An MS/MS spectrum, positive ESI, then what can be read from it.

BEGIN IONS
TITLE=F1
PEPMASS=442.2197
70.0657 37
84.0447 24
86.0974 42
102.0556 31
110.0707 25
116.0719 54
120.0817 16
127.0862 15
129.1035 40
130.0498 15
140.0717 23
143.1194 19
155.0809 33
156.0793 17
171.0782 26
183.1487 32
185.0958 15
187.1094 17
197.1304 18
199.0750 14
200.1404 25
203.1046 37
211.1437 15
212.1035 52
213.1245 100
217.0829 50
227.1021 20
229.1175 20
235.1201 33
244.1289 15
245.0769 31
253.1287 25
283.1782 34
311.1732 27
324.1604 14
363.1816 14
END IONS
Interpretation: Ion formula probably C20H32N3O8+. Another ion of the same compound would help confirm this. Confidence 0.84. It comes off at 2.6 min.
Peaks: m/z 311.1732 C16H25NO5+•; m/z 283.1782 C15H25NO4+•; m/z 253.1287 C10H21O7+; m/z 217.0829 C8H13N2O5+; m/z 213.1245 C10H17N2O3+; m/z 212.1035 C9H14N3O3+; m/z 203.1046 C8H15N2O4+; m/z 200.1404 C9H18N3O2+; m/z 199.0750 C11H9N3O+•; m/z 197.1304 C10H17N2O2+; m/z 187.1094 C8H15N2O3+; m/z 185.0958 C11H11N3+•; m/z 171.0782 C7H11N2O3+; m/z 143.1194 C7H15N2O+; m/z 140.0717 C7H10NO2+; m/z 130.0498 C5H8NO3+; m/z 129.1035 C6H13N2O+; m/z 120.0817 C8H10N+; m/z 116.0719 C5H10NO2+; m/z 102.0556 C4H8NO2+; m/z 86.0974 C5H12N+; m/z 84.0447 C4H6NO+; m/z 70.0657 C4H8N+

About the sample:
Organism or sample type: Bacteroides vulgatus
Mass spectrometer: impact HD
Medium: diluted BHI
Setting: anaerobic
Material: bacterial culture
Strain: ATCC 8482
Treatment: reference chemical compound mix
Time: 48 h
Extract: methanol-water (1:1)
Study: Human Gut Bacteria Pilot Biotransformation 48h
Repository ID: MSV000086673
